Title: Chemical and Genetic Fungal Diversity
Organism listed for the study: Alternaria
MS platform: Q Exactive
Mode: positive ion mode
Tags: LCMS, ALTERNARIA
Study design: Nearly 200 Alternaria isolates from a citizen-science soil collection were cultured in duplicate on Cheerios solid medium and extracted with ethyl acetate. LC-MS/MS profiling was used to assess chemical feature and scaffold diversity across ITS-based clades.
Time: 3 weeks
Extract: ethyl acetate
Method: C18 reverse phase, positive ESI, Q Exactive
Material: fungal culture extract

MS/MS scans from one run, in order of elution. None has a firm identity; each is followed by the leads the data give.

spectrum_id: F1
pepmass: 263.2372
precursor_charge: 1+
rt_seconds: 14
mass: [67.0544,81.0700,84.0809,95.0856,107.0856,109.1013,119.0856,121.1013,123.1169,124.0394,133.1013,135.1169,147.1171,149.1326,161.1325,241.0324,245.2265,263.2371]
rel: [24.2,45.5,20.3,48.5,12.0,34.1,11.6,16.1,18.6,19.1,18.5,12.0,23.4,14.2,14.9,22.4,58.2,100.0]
Losses from the precursor: H2O to 245.2265. By mass alone: 161.1325 C12H17+, 149.1326 C11H17+, 147.1171 C11H15+, 135.1169 C10H15+, 133.1013 C10H13+, 123.1169 C9H15+, 121.1013 C9H13+, 119.0856 C9H11+, 109.1013 C8H13+, 107.0856 C8H11+, 95.0856 C7H11+, 81.0700 C6H9+, 67.0544 C5H7+.

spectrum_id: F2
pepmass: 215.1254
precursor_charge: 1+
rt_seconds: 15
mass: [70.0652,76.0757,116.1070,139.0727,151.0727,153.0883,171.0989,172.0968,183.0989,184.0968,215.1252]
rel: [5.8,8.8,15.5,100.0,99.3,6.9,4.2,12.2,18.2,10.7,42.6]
ion: ["C4H8N+","C3H10NO+",null,null,null,null,null,null,"C6H11N6O+ loss of CH4O",null,"precursor"]
Tentatively 2-N,4-N-bis(methoxymethyl)-1,3,5-triazine-2,4,6-triamine, COCNc1nc(N)nc(NCOC)n1 (C7H14N6O2, [M+H]+). Class: Triazines. Estimated probability 0.67.
Candidates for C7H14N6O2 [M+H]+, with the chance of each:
  2-N,4-N-bis(methoxymethyl)-1,3,5-triazine-2,4,6-triamine, COCNc1nc(N)nc(NCOC)n1: 0.67
  2-N,2-N-bis(methoxymethyl)-1,3,5-triazine-2,4,6-triamine, COCN(COC)c1nc(N)nc(N)n1: 0.10
  something else: 0.23

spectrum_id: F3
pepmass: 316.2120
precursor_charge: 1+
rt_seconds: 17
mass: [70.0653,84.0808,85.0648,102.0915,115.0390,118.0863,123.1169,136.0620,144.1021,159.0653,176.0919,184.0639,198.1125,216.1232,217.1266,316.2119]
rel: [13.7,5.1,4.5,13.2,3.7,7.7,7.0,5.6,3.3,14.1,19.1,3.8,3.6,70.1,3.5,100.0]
ion: ["C4H8N+","C5H10N+","C5H9O+","C5H12NO+","C5H7O3+","C5H12NO2+","C9H15+",null,"C7H14NO2+","C7H11O4+","C7H14NO4+",null,"C10H16NO3+","C10H18NO4+",null,"precursor"]
Tentatively COC(=O)CCC(=O)OCCN1C(C)(C)CC(O)CC1(C)C (C16H29NO5, [M+H]+). Estimated probability 0.62.
Candidates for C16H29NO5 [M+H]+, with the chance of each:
  COC(=O)CCC(=O)OCCN1C(C)(C)CC(O)CC1(C)C: 0.62
  C=C(CC(=O)OC)OOCCN1C(C)(C)CC(O)CC1(C)C: 0.06
  COC(=O)CCC(=O)OCCN1C(C)(C)CCC(O)C1(C)C: 0.03
  something else: 0.29

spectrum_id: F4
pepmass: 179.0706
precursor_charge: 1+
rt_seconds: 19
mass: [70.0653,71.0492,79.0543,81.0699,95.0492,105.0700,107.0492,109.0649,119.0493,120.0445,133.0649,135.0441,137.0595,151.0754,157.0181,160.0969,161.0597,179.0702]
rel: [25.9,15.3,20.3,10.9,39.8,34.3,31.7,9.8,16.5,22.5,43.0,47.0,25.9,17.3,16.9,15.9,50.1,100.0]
Losses from the precursor: H2O to 161.0597, C2H2O to 137.0595, CH2O2 to 133.0649, C2H2O3 to 105.0700. By mass alone: 151.0754 C9H11O2+, 109.0649 C7H9O+, 107.0492 C7H7O+, 105.0700 C8H9+, 95.0492 C6H7O+, 81.0699 C6H9+, 79.0543 C6H7+, 71.0492 C4H7O+, 70.0653 C4H8N+.

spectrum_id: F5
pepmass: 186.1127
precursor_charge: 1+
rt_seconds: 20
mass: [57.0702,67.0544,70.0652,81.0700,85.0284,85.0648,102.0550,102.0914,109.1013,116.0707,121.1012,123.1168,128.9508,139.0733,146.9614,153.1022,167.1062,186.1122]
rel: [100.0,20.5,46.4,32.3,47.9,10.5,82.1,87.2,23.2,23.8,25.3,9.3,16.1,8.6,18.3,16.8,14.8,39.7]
ion: ["C4H9+","C5H7+","C4H8N+","C6H9+","C4H5O2+","C5H9O+","C4H8NO2+ loss of C5H8O","C5H12NO+ loss of C4H4O2","C8H13+ loss of CH3NO3","C5H10NO2+ loss of C4H6O",null,null,null,null,null,null,null,"precursor"]
C9H16NO3+; most likely C9H15NO3 as [M+H]+. No structure assigned. Estimated probability 0.81.
Candidates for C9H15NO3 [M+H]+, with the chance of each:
  CC(=O)CC(=O)NC(=O)CC(C)C (in silico): 0.07
  2-methyl-N-(3-oxobutanoyl)butanamide, CCC(C)C(=O)NC(=O)CC(C)=O: 0.06
  N-(3-oxobutanoyl)pentanamide, CCCCC(=O)NC(=O)CC(C)=O: 0.04
  something else: 0.83

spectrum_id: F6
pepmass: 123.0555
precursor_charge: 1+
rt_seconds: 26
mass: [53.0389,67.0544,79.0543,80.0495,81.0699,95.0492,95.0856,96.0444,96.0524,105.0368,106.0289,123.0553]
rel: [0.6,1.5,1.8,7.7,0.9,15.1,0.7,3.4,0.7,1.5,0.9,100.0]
Composition C6H7N2O+; not identified further.

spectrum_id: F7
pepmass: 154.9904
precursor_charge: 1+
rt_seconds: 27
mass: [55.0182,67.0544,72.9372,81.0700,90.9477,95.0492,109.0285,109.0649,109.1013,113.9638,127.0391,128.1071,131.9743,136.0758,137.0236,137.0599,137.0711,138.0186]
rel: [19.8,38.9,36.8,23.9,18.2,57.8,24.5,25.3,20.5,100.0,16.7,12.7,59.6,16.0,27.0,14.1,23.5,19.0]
Reads as iron adduct ion (FeC4H7N2O+). A better scan would help confirm this. Estimated probability 0.91.

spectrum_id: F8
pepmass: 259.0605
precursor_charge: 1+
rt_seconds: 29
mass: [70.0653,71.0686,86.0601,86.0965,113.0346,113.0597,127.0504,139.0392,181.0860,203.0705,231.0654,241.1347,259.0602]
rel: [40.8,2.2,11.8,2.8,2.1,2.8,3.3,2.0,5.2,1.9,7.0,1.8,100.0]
Losses from the precursor: CO to 231.0654. By mass alone: 127.0504 C5H7N2O2+, 113.0346 C4H5N2O2+, 86.0601 C4H8NO+, 70.0653 C4H8N+.

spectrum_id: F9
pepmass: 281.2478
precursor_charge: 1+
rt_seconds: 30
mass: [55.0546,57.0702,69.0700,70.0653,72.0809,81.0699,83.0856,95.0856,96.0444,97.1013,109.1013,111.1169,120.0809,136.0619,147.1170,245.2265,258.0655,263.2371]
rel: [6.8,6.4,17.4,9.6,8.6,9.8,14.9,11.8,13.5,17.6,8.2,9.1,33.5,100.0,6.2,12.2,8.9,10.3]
Losses from the precursor: H2O to 263.2371, 2 H2O to 245.2265. By mass alone: 111.1169 C8H15+, 109.1013 C8H13+, 97.1013 C7H13+, 95.0856 C7H11+, 83.0856 C6H11+, 81.0699 C6H9+, 72.0809 C4H10N+, 70.0653 C4H8N+, 69.0700 C5H9+, 57.0702 C4H9+, 55.0546 C4H7+.

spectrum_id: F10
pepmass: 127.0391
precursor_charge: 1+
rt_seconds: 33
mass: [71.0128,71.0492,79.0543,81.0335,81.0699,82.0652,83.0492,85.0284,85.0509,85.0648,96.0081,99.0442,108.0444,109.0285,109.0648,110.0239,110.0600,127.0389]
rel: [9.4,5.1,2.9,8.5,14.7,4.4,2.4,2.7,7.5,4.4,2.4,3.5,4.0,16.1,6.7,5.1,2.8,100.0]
Composition C6H7O3+; not identified further.

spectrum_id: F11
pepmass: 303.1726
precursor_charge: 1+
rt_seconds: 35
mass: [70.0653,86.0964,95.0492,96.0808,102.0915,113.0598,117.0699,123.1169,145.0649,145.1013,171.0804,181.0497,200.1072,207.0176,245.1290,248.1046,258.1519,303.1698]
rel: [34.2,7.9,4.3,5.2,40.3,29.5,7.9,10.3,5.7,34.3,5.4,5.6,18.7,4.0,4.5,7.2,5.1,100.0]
Losses from the precursor: CH3NO to 258.1519. By mass alone: 145.1013 C11H13+, 123.1169 C9H15+, 117.0699 C9H9+, 113.0598 C6H9O2+, 102.0915 C5H12NO+, 96.0808 C6H10N+, 95.0492 C6H7O+, 86.0964 C5H12N+, 70.0653 C4H8N+.

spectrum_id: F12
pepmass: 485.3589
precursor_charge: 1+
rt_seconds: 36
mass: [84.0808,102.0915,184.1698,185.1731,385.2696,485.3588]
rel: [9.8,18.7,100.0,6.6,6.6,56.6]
ion: ["C5H10N+","C5H12NO+","C11H22NO+",null,"C20H37N2O5+","precursor"]
Best ion formula, uncertain: C26H49N2O6+. Estimated probability 0.50.
Candidates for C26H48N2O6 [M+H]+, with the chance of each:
  CC1(C)CC(O)CC(C)(C)N1CCOC(=O)CCC(=O)OCCN1C(C)(C)CC(O)CC1(C)C (in silico): 0.16
  something else: 0.84

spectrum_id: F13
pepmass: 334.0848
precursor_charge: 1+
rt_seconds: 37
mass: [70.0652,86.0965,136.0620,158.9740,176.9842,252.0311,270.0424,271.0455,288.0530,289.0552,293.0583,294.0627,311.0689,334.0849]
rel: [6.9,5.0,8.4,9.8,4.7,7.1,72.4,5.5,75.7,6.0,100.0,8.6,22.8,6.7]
By mass alone: 70.0652 C4H8N+.

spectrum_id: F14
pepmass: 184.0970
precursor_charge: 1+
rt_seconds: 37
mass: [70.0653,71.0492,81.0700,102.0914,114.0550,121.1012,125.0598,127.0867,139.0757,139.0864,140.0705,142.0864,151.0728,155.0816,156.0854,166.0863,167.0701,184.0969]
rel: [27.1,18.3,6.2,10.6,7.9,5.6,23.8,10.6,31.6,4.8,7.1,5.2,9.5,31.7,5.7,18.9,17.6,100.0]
ion: ["C4H8N+","C4H7O+","C6H9+","C5H12NO+ loss of C4H2O2","C5H8NO2+ loss of C4H6O",null,"C7H9O2+ loss of C2H5NO",null,"C8H11O2+ loss of CH3NO",null,"C7H10NO2+ loss of C2H4O","C7H12NO2+ loss of C2H2O",null,null,null,"C9H12NO2+ loss of H2O","C9H11O3+ loss of NH3","precursor"]
Composition C9H14NO3+; not identified further. Estimated probability 0.99.

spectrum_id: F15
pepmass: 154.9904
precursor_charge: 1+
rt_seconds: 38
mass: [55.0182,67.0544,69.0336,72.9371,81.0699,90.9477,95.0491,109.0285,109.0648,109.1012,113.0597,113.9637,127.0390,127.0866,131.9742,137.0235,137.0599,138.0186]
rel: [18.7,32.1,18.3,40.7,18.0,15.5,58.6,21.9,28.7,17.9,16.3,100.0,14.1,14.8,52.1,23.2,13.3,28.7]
Reads as iron adduct ion (FeC4H7N2O+). A better scan would help confirm this. Estimated probability 0.91.

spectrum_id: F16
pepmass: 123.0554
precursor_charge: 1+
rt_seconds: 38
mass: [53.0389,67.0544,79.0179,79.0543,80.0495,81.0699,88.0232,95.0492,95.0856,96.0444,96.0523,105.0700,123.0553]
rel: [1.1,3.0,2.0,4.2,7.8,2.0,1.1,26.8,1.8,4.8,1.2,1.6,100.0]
Composition C6H7N2O+; not identified further.

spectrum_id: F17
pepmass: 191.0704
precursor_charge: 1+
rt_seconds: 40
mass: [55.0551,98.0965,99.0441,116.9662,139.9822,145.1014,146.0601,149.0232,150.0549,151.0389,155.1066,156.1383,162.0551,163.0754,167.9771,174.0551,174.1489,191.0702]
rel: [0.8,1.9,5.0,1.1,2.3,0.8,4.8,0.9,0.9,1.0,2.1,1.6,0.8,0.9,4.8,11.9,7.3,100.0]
Best ion formula, uncertain: C11H11O3+. A better scan would help confirm this.

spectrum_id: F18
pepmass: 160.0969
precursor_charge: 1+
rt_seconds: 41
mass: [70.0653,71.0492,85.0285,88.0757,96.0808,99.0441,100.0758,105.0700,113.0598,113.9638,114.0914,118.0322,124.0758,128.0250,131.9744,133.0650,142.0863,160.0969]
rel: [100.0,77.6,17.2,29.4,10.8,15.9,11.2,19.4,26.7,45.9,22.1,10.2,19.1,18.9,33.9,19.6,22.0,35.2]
ion: ["C4H8N+ loss of C3H6O3","C4H7O+ loss of C3H7NO2","C4H5O2+ loss of C3H9NO","C4H10NO+ loss of C3H4O2","C6H10N+ loss of CH2O2 + H2O","C5H7O2+ loss of C2H7NO","C5H10NO+ loss of C2H4O2",null,"C6H9O2+ loss of CH5NO",null,"C6H12NO+ loss of CH2O2",null,"C7H10NO+ loss of 2 H2O",null,null,null,"C7H12NO2+ loss of H2O","precursor"]
C7H14NO3+; most likely C7H13NO3 as [M+H]+. No structure assigned. Estimated probability 0.81.

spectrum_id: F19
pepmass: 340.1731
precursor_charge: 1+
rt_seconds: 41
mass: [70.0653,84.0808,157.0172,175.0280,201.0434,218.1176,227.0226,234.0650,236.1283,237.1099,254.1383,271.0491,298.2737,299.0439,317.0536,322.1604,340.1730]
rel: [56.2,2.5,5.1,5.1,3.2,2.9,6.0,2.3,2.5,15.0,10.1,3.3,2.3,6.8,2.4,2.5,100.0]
Candidate ion formulas, none certain: C15H27NNaO6+ 0.15. By mass alone: 70.0653 C4H8N+.

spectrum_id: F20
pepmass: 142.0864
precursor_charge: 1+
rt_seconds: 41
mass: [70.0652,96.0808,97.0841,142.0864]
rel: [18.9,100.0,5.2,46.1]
ion: ["C4H8N+ loss of C3H4O2","C6H10N+ loss of CH2O2",null,"precursor"]
C7H12NO2+; most likely C7H11NO2 as [M+H]+. No structure assigned. Estimated probability 0.78.

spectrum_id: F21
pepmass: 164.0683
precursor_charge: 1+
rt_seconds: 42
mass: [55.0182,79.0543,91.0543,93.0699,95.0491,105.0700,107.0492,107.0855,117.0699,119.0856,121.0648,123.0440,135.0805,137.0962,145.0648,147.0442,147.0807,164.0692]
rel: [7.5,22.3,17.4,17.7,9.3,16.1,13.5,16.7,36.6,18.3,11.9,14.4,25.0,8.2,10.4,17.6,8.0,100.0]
Composition C7H11NNaO2+; not identified further. Another ion of the same compound would help confirm this.

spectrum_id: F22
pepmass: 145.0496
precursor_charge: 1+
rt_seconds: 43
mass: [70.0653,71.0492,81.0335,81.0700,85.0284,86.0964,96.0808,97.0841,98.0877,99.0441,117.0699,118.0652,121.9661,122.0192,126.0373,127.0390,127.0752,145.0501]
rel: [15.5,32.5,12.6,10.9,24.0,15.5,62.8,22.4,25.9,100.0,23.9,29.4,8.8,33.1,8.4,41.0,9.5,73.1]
Losses from the precursor: H2O to 127.0390, CH2O2 to 99.0441, C2H4O2 to 85.0284, C2H2O3 to 71.0492. By mass alone: 127.0390 C6H7O3+, 99.0441 C5H7O2+, 85.0284 C4H5O2+, 81.0335 C5H5O+, 71.0492 C4H7O+.

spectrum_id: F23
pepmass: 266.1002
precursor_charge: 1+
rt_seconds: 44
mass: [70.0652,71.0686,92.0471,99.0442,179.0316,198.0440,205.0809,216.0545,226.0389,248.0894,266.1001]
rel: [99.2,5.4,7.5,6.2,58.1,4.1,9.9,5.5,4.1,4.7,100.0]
Candidate ion formulas, none certain: C11H17NNaO5+ 0.23. By mass alone: 99.0442 C5H7O2+, 70.0652 C4H8N+.

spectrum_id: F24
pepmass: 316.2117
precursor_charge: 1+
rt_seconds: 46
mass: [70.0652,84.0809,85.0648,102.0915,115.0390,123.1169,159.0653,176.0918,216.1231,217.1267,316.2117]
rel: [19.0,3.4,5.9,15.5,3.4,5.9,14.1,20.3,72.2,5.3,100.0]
ion: ["C4H8N+","C5H10N+","C5H9O+","C5H12NO+","C5H7O3+","C9H15+","C7H11O4+","C7H14NO4+","C10H18NO4+",null,"precursor"]
Tentatively COC(=O)CCC(=O)OCCN1C(C)(C)CC(O)CC1(C)C (C16H29NO5, [M+H]+). Estimated probability 0.63.
Candidates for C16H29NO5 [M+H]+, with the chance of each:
  COC(=O)CCC(=O)OCCN1C(C)(C)CC(O)CC1(C)C: 0.63
  C=C(CC(=O)OC)OOCCN1C(C)(C)CC(O)CC1(C)C: 0.06
  COC(=O)CCC(=O)OCCN1C(C)(C)CCC(O)C1(C)C: 0.03
  something else: 0.28

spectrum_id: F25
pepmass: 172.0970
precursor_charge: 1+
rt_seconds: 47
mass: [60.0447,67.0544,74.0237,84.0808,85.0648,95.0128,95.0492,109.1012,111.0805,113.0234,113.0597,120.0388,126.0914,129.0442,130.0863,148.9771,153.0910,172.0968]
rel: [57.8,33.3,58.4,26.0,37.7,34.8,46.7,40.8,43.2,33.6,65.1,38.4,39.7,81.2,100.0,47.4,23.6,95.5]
ion: ["C2H6NO+","C5H7+","C2H4NO2+ loss of C6H10O","C5H10N+ loss of C3H4O3","C5H9O+ loss of C3H5NO2","C5H3O2+ loss of C3H11NO","C6H7O+ loss of C2H7NO2",null,"C7H11O+ loss of CH3NO2","C5H5O3+ loss of C3H9N","C6H9O2+ loss of C2H5NO",null,"C7H12NO+ loss of CH2O2",null,"C6H12NO2+ loss of C2H2O",null,null,"precursor"]
C8H14NO3+; most likely C8H13NO3 as [M+H]+. No structure assigned. Estimated probability 0.84.
